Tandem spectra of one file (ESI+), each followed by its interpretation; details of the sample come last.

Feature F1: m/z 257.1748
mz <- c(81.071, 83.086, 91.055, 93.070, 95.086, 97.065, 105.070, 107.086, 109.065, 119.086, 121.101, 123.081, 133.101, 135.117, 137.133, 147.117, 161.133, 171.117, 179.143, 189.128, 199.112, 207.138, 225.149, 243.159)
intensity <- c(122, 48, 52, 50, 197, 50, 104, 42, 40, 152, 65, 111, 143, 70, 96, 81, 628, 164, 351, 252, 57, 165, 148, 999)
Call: Tentatively the lipid FA 13:2;O2 methyl ester (C14H24O4, [M+H]+). Estimated probability 0.56. tR 575 s.
Peak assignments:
- 81.071: C6H9+
- 83.086: C6H11+
- 91.055: C7H7+
- 93.070: C7H9+
- 95.086: C7H11+
- 97.065: C6H9O+
- 105.070: C8H9+
- 107.086: C8H11+
- 109.065: C7H9O+
- 119.086: C9H11+
- 121.101: C9H13+
- 123.081: C8H11O+
- 133.101: C10H13+
- 135.117: C10H15+
- 137.133: C10H17+
- 147.117: C11H15+
- 161.133: C12H17+ loss of C2H8O4
- 171.117: C13H15+ loss of CH10O4
- 179.143: C12H19O+ loss of C2H6O3
- 189.128: C13H17O+ loss of CH8O3
- 207.138: C13H19O2+ loss of CH6O2
- 225.149: C13H21O3+ loss of CH4O
- 243.159: C13H23O4+ loss of CH2

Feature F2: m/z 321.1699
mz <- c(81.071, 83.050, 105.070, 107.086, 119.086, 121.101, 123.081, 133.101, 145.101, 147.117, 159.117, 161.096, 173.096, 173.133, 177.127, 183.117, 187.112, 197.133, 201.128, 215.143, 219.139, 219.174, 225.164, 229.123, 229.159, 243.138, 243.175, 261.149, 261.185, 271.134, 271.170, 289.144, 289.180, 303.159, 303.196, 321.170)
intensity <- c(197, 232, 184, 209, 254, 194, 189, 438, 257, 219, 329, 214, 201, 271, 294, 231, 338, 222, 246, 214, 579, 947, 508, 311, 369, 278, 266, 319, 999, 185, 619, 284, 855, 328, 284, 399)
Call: C18H25O5+; most likely C18H24O5 as [M+H]+. No structure assigned. Estimated probability 0.71. tR 577 s.
Peak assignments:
- 81.071: C6H9+
- 83.050: C5H7O+
- 105.070: C8H9+
- 107.086: C8H11+
- 119.086: C9H11+
- 121.101: C9H13+
- 123.081: C8H11O+
- 133.101: C10H13+
- 145.101: C11H13+
- 147.117: C11H15+
- 159.117: C12H15+
- 161.096: C11H13O+
- 173.096: C12H13O+
- 173.133: C13H17+
- 177.127: C12H17O+
- 183.117: C14H15+
- 187.112: C13H15O+
- 197.133: C15H17+
- 201.128: C14H17O+
- 215.143: C15H19O+
- 219.139: C14H19O2+
- 219.174: C15H23O+
- 225.164: C17H21+ loss of CH4O5
- 229.123: C15H17O2+ loss of C3H8O3
- 229.159: C16H21O+ loss of C2H4O4
- 243.138: C16H19O2+ loss of C2H6O3
- 243.175: C17H23O+ loss of CH2O4
- 261.149: C16H21O3+ loss of C2H4O2
- 271.134: C17H19O3+ loss of CH6O2
- 289.144: C17H21O4+ loss of CH4O
- 303.159: C18H23O4+ loss of H2O
- 321.170: C18H25O5+ (precursor)

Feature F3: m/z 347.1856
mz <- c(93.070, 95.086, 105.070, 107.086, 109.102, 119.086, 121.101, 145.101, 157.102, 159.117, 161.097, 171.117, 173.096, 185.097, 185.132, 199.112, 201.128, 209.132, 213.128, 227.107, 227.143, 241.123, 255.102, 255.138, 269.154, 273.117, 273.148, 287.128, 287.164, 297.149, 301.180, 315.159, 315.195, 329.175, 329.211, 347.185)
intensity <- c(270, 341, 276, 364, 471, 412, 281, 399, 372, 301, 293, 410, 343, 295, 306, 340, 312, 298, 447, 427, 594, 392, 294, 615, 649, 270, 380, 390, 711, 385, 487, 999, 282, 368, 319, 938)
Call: Composition C20H27O5+; not identified further. Estimated probability 1.00. tR 578 s.
Peak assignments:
- 93.070: C7H9+
- 95.086: C7H11+
- 105.070: C8H9+
- 107.086: C8H11+
- 109.102: C8H13+
- 119.086: C9H11+
- 121.101: C9H13+
- 145.101: C11H13+
- 157.102: C12H13+
- 159.117: C12H15+
- 161.097: C11H13O+
- 171.117: C13H15+
- 173.096: C12H13O+
- 185.097: C13H13O+
- 185.132: C14H17+
- 199.112: C14H15O+
- 201.128: C14H17O+
- 213.128: C15H17O+
- 227.107: C15H15O2+
- 227.143: C16H19O+
- 241.123: C16H17O2+
- 255.138: C17H19O2+ loss of C3H8O3
- 269.154: C18H21O2+ loss of C2H6O3
- 287.128: C17H19O4+ loss of C3H8O
- 287.164: C18H23O3+ loss of C2H4O2
- 297.149: C19H21O3+ loss of CH6O2
- 301.180: C19H25O3+ loss of CH2O2
- 347.185: C20H27O5+ (precursor)

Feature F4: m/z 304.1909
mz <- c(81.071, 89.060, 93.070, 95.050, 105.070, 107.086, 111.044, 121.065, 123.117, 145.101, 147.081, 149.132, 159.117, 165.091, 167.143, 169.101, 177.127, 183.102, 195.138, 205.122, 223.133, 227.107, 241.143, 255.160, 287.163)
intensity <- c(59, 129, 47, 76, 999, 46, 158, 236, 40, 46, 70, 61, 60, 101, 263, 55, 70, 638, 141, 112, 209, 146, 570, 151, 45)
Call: C18H26NO3+; most likely C18H22O3 as [M+NH4]+. No structure assigned. Estimated probability 0.90. tR 580 s.
Peak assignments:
- 81.071: C6H9+
- 93.070: C7H9+
- 95.050: C6H7O+
- 105.070: C8H9+
- 107.086: C8H11+
- 111.044: C6H7O2+
- 121.065: C8H9O+
- 123.117: C9H15+
- 145.101: C11H13+
- 147.081: C10H11O+
- 149.132: C11H17+
- 159.117: C12H15+
- 165.091: C10H13O2+
- 167.143: C11H19O+
- 169.101: C13H13+
- 177.127: C12H17O+
- 183.102: C10H15O3+
- 195.138: C12H19O2+
- 205.122: C13H17O2+ loss of C5H9NO
- 223.133: C13H19O3+ loss of C5H7N
- 227.107: C15H15O2+ loss of C3H11NO

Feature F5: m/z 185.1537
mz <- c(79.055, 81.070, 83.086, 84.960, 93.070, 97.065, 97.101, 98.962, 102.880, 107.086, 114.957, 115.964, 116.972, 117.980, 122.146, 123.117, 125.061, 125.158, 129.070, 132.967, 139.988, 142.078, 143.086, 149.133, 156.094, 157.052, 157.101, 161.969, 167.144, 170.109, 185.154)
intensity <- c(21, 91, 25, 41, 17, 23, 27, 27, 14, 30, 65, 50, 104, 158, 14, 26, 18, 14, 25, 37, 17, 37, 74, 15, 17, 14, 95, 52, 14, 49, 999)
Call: C11H21O2+; most likely C11H20O2 as [M+H]+. No structure assigned. tR 581 s.

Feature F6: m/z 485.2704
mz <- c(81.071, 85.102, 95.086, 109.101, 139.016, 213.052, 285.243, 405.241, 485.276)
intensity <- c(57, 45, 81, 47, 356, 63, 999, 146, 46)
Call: By mass alone: 95.086 C7H11+, 81.071 C6H9+. Formula: undetermined. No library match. tR 582 s.

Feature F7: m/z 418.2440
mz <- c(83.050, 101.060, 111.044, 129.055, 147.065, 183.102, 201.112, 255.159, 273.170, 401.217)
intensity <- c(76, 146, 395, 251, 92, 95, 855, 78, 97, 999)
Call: Composition C20H36NO8+; not identified further. Class: Carboxylic acids and derivatives. Estimated probability 1.00. tR 583 s.
Peak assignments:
- 83.050: C5H7O+
- 101.060: C5H9O2+
- 111.044: C6H7O2+
- 129.055: C6H9O3+
- 147.065: C6H11O4+
- 183.102: C10H15O3+
- 201.112: C10H17O4+

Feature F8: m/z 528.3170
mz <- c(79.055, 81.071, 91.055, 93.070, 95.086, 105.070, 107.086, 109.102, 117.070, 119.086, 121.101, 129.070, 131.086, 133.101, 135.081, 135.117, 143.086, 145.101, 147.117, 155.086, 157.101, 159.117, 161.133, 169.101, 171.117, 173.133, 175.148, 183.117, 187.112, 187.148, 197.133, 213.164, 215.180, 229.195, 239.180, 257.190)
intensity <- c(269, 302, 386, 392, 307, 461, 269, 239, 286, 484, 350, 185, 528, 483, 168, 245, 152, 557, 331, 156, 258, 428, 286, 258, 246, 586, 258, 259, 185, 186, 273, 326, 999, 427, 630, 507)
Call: Tentative composition C27H46NO9+. Estimated probability 0.60. tR 584 s.
Peak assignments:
- 79.055: C6H7+
- 81.071: C6H9+
- 91.055: C7H7+
- 93.070: C7H9+
- 95.086: C7H11+
- 105.070: C8H9+
- 107.086: C8H11+
- 109.102: C8H13+
- 117.070: C9H9+
- 119.086: C9H11+
- 121.101: C9H13+
- 129.070: C10H9+
- 131.086: C10H11+
- 133.101: C10H13+
- 135.081: C9H11O+
- 135.117: C10H15+
- 143.086: C11H11+
- 145.101: C11H13+
- 147.117: C11H15+
- 155.086: C12H11+
- 157.101: C12H13+
- 159.117: C12H15+
- 161.133: C12H17+
- 169.101: C13H13+
- 171.117: C13H15+
- 173.133: C13H17+
- 175.148: C13H19+
- 183.117: C14H15+
- 187.112: C13H15O+
- 187.148: C14H19+
- 197.133: C15H17+
- 213.164: C16H21+
- 215.180: C16H23+
- 229.195: C17H25+
- 239.180: C18H23+
- 257.190: C18H25O+

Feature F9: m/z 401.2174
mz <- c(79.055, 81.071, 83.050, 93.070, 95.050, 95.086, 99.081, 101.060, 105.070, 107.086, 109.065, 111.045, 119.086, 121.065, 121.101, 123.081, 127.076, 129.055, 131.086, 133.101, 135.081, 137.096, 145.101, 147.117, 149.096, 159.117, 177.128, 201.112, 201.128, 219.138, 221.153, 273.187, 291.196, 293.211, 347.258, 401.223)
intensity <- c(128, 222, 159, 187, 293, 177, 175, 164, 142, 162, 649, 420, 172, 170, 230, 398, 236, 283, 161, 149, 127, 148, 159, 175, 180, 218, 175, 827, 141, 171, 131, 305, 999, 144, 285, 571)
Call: Possibly a dimer of the ion at 201.112. By mass alone: 159.117 C12H15+, 149.096 C10H13O+, 147.117 C11H15+, 137.096 C9H13O+, 135.081 C9H11O+, 133.101 C10H13+, 131.086 C10H11+, 129.055 C6H9O3+, 127.076 C7H11O2+, 123.081 C8H11O+, 121.101 C9H13+, 121.065 C8H9O+, 119.086 C9H11+, 111.045 C6H7O2+, 109.065 C7H9O+, 107.086 C8H11+, 105.070 C8H9+, 101.060 C5H9O2+, 99.081 C6H11O+, 95.086 C7H11+, 95.050 C6H7O+, 93.070 C7H9+, 83.050 C5H7O+, 81.071 C6H9+, 79.055 C6H7+. Formula: undetermined. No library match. tR 585 s.

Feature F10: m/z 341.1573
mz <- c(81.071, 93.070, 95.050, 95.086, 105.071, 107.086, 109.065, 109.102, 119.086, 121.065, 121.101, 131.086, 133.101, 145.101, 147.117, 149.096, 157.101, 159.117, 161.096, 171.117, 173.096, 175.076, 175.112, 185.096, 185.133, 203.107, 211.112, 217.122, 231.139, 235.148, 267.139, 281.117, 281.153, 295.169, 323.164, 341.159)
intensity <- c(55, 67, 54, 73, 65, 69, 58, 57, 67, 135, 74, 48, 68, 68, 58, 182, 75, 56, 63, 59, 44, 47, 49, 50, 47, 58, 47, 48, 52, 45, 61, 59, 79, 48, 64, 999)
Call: C15H26NaO7+; most likely C15H26O7 as [M+Na]+. No structure assigned. Class: Carboxylic acids and derivatives. This ion alone may not settle the call. Estimated probability 0.86. tR 585 s.
Peak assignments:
- 81.071: C6H9+
- 93.070: C7H9+
- 95.050: C6H7O+
- 95.086: C7H11+
- 105.071: C8H9+
- 107.086: C8H11+
- 109.065: C7H9O+
- 109.102: C8H13+
- 119.086: C9H11+
- 121.065: C8H9O+
- 121.101: C9H13+
- 131.086: C10H11+
- 133.101: C10H13+
- 145.101: C11H13+
- 147.117: C11H15+
- 149.096: C10H13O+
- 157.101: C12H13+
- 159.117: C12H15+
- 161.096: C11H13O+
- 171.117: C13H15+
- 173.096: C12H13O+
- 175.076: C11H11O2+
- 175.112: C12H15O+
- 185.096: C13H13O+
- 185.133: C14H17+
- 203.107: C13H15O2+
- 217.122: C14H17O2+
- 341.159: C15H26NaO7+ (precursor)

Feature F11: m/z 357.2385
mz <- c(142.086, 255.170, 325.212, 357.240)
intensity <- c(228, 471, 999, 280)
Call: Tentative composition C18H33N2O5+. A better scan would help confirm this. tR 587 s.

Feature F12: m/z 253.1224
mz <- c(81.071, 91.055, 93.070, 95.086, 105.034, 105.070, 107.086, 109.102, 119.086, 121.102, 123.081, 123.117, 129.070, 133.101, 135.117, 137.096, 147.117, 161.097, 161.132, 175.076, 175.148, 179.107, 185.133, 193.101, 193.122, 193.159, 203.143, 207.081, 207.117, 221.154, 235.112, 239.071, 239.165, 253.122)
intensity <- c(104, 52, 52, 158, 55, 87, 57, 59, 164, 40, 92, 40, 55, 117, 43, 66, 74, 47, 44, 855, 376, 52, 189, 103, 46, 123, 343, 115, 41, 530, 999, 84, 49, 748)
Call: C17H17O2+; most likely C17H16O2 as [M+H]+. No structure assigned. Estimated probability 0.89. tR 587 s.
Peak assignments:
- 81.071: C6H9+
- 91.055: C7H7+
- 93.070: C7H9+
- 95.086: C7H11+
- 105.034: C7H5O+
- 105.070: C8H9+
- 107.086: C8H11+
- 119.086: C9H11+
- 121.102: C9H13+
- 123.081: C8H11O+
- 129.070: C10H9+
- 133.101: C10H13+
- 137.096: C9H13O+
- 161.097: C11H13O+ loss of C6H4O
- 175.076: C11H11O2+ loss of C6H6
- 193.101: C15H13+ loss of C2H4O2
- 207.081: C15H11O+ loss of C2H6O
- 207.117: C16H15+ loss of CH2O2
- 235.112: C17H15O+ loss of H2O
- 253.122: C17H17O2+ (precursor)

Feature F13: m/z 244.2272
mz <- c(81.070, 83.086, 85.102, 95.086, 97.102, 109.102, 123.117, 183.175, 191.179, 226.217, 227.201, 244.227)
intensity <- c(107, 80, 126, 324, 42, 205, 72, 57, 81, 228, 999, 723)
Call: [M+H]+ of C14H29NO2; a weak lead is N-lauroylethanolamine, CCCCCCCCCCCC(=O)NCCO or something close to it. Class: Organonitrogen compounds. Estimated probability 0.51. tR 589 s.
Structure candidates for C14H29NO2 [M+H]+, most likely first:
- N-lauroylethanolamine, CCCCCCCCCCCC(=O)NCCO: 51%
- N-(3-hydroxypropyl)undecanamide, CCCCCCCCCCC(=O)NCCCO: 11%
- 2-aminoethyl dodecanoate, CCCCCCCCCCCC(=O)OCCN: 5%
- none of these: 33%
Peak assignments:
- 81.070: C6H9+
- 83.086: C6H11+
- 85.102: C6H13+
- 95.086: C7H11+
- 97.102: C7H13+
- 109.102: C8H13+
- 123.117: C9H15+
- 183.175: C12H23O+ loss of C2H7NO
- 191.179: C14H23+ loss of 2 H2O + NH3
- 226.217: C14H28NO+ loss of H2O
- 227.201: C14H27O2+ loss of NH3
- 244.227: C14H30NO2+ (precursor)

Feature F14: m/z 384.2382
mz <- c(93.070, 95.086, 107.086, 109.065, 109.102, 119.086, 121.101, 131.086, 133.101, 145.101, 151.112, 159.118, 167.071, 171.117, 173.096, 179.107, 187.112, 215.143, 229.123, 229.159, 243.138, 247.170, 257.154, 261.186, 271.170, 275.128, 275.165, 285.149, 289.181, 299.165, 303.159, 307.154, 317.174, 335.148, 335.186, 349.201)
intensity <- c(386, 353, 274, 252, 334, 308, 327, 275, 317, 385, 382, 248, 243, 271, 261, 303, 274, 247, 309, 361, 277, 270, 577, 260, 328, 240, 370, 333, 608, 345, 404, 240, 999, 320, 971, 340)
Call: C20H34NO6+; most likely C20H30O6 as [M+NH4]+. No structure assigned. Estimated probability 0.95. tR 590 s.
Peak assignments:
- 93.070: C7H9+
- 95.086: C7H11+
- 107.086: C8H11+
- 109.065: C7H9O+
- 109.102: C8H13+
- 119.086: C9H11+
- 121.101: C9H13+
- 131.086: C10H11+
- 133.101: C10H13+
- 145.101: C11H13+
- 151.112: C10H15O+
- 159.118: C12H15+
- 167.071: C9H11O3+
- 171.117: C13H15+
- 173.096: C12H13O+
- 179.107: C11H15O2+
- 187.112: C13H15O+
- 247.170: C16H23O2+
- 257.154: C17H21O2+
- 261.186: C17H25O2+
- 271.170: C18H23O2+
- 275.165: C17H23O3+
- 285.149: C18H21O3+ loss of C2H13NO3
- 289.181: C18H25O3+ loss of C2H9NO3
- 299.165: C19H23O3+ loss of CH11NO3
- 307.154: C17H23O5+ loss of C3H11NO
- 335.186: C19H27O5+ loss of CH7NO
- 349.201: C20H29O5+ loss of H2O + NH3

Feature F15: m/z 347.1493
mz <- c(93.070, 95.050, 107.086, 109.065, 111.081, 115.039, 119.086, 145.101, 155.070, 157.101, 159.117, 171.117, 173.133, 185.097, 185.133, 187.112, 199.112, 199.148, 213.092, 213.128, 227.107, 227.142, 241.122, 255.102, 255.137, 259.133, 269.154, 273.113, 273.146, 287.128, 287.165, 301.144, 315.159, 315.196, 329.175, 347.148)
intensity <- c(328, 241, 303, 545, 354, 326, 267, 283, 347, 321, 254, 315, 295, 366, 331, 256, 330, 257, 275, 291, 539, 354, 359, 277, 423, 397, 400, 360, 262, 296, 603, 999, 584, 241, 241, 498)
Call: C19H23O6+; most likely C19H22O6 as [M+H]+. No structure assigned. Estimated probability 0.85. tR 591 s.
Peak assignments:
- 93.070: C7H9+
- 95.050: C6H7O+
- 107.086: C8H11+
- 109.065: C7H9O+
- 111.081: C7H11O+
- 115.039: C5H7O3+
- 119.086: C9H11+
- 145.101: C11H13+
- 155.070: C8H11O3+
- 157.101: C12H13+
- 159.117: C12H15+
- 171.117: C13H15+
- 173.133: C13H17+
- 185.097: C13H13O+
- 185.133: C14H17+
- 187.112: C13H15O+
- 199.112: C14H15O+
- 199.148: C15H19+
- 213.092: C14H13O2+
- 213.128: C15H17O+
- 227.107: C15H15O2+
- 241.122: C16H17O2+
- 255.102: C16H15O3+ loss of C3H8O3
- 259.133: C16H19O3+ loss of C3H4O3
- 269.154: C18H21O2+ loss of CH2O4
- 273.113: C16H17O4+ loss of C3H6O2
- 287.128: C17H19O4+ loss of C2H4O2
- 301.144: C18H21O4+ loss of CH2O2
- 347.148: C19H23O6+ (precursor)

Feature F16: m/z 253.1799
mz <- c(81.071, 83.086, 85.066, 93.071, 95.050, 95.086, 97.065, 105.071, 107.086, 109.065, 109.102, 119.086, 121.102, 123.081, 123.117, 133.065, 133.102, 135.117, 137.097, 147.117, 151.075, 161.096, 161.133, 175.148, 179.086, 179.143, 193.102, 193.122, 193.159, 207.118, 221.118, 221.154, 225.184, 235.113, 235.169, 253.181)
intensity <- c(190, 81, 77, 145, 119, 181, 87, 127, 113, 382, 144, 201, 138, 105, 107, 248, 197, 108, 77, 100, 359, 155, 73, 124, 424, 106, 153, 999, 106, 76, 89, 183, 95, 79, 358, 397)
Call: C15H25O3+; most likely C15H24O3 as [M+H]+. No structure assigned. Estimated probability 0.85. tR 591 s.
Peak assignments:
- 81.071: C6H9+
- 83.086: C6H11+
- 85.066: C5H9O+
- 93.071: C7H9+
- 95.050: C6H7O+
- 95.086: C7H11+
- 97.065: C6H9O+
- 105.071: C8H9+
- 107.086: C8H11+
- 109.065: C7H9O+
- 109.102: C8H13+
- 119.086: C9H11+
- 121.102: C9H13+
- 123.081: C8H11O+
- 123.117: C9H15+
- 133.065: C9H9O+
- 133.102: C10H13+
- 135.117: C10H15+
- 137.097: C9H13O+
- 147.117: C11H15+
- 151.075: C9H11O2+
- 161.133: C12H17+ loss of C3H8O3
- 175.148: C13H19+ loss of C2H6O3
- 179.143: C12H19O+ loss of C3H6O2
- 193.122: C12H17O2+ loss of C3H8O
- 193.159: C13H21O+ loss of C2H4O2
- 221.154: C14H21O2+ loss of CH4O
- 235.169: C15H23O2+ loss of H2O
- 253.181: C15H25O3+ (precursor)

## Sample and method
Source given for the study: environmental samples
Instrument: Q Exactive
Preparation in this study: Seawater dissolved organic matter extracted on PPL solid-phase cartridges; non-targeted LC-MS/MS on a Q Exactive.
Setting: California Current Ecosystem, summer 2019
Extract: PPL solid-phase extraction
Material: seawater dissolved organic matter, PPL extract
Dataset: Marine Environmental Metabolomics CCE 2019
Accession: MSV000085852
